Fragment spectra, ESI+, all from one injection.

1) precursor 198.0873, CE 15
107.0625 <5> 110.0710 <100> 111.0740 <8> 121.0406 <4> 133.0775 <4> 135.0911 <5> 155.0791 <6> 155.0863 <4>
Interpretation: Likely N-Acetylhistidine, CC(=O)NC(Cc1cnc[nH]1)C(=O)O (C8H11N3O3, [M+H]+). Estimated probability 0.81. Retention 524 s.
Ranked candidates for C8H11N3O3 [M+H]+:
  N-Acetylhistidine, CC(=O)NC(Cc1cnc[nH]1)C(=O)O 81%
  something else 19%
Annotated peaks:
  110.0710: C5H8N3+ histidine immonium
  121.0406: C6H5N2O+ (loss of C2H7NO2)

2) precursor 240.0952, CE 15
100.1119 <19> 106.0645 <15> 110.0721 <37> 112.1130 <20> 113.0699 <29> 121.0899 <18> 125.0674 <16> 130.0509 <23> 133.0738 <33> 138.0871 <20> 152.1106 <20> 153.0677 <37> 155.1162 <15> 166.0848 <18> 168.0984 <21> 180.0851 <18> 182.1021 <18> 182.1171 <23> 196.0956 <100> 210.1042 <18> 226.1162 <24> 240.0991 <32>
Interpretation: No annotation. Retention 528 s.

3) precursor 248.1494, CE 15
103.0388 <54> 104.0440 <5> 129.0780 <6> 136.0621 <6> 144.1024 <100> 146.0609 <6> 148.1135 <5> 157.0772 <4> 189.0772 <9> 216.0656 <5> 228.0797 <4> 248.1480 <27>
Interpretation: Small ions: 144.1024 C7H14NO2+, 103.0388 C4H7O3+. Candidate ion formulas, none certain: C11H22NO5+ 0.25. Retention 535 s.

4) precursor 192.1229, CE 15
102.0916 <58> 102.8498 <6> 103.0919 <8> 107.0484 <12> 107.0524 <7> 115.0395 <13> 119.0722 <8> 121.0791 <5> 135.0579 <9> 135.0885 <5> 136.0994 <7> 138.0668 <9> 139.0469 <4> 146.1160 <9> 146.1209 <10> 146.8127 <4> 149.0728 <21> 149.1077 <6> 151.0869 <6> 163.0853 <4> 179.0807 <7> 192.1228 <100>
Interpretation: Ion formula probably C8H18NO4+. Estimated probability 0.70. Retention 526 s.
Annotated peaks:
  102.0916: C5H12NO+ (loss of C3H6O3)
  107.0484: C7H7O+ (loss of CH11NO3)
  115.0395: C5H7O3+ (loss of C3H11NO)
  119.0722: C8H9N+•
  138.0668: C8H10O2+•
  192.1228: C8H18NO4+ (precursor)

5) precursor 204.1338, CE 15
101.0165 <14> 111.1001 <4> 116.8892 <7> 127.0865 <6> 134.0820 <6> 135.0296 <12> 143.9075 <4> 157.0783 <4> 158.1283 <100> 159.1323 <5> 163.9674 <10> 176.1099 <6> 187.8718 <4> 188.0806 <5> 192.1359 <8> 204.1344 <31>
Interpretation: Ion C8H18N3O3+, likely [M+H]+ of C8H17N3O3; structure open. This scan alone may not settle the call. Estimated probability 0.77. Retention 526 s.
Ranked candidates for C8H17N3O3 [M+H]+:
  CN=C(NC)NCCCC(O)C(=O)O (in silico) 13%
  something else 87%
Annotated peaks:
  127.0865: C6H11N2O+ (loss of C2H7NO2)
  134.0820: C5H12NO3+ (loss of C3H6N2)
  158.1283: C7H16N3O+ (loss of CH2O2)
  204.1344: C8H18N3O3+ (precursor)

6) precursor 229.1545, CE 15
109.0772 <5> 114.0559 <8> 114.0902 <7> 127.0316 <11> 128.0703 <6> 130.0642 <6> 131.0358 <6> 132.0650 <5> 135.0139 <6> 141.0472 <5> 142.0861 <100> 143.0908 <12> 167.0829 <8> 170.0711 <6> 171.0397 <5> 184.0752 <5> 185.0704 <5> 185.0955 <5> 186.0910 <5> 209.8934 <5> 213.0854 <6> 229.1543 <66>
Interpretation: Ion formula probably C11H21N2O3+. The call may need more than this one scan. Estimated probability 0.54. Retention 531 s.
Ranked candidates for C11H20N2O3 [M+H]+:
  Tmap, CC(C(=O)N1CCCC1C(=O)[O-])[N+](C)(C)C 31%
  something else 69%
Annotated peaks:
  114.0559: C5H8NO2+
  128.0703: C6H10NO2+
  130.0642: C9H8N+ (loss of C2H13NO3)
  132.0650: C5H10NO3+ (loss of C6H11N)
  142.0861: C7H12NO2+ (loss of C4H9NO)
  229.1543: C11H21N2O3+ (precursor)

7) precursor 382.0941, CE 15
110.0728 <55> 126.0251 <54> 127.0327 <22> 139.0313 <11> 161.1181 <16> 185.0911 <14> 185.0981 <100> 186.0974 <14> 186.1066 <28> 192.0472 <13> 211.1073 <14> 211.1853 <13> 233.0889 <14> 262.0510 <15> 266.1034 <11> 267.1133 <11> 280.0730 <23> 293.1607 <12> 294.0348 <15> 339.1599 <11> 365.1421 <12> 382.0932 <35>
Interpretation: Small ions: 161.1181 C8H17O3+. Retention 533 s.

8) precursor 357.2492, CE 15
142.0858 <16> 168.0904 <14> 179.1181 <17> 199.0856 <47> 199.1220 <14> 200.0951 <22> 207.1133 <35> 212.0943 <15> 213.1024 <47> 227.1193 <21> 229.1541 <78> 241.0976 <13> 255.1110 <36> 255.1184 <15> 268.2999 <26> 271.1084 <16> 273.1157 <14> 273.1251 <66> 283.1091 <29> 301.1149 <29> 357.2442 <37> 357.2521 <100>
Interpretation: No confident match or formula. Retention 532 s.

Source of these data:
Acquired on: Waters SYNAPT G2-S
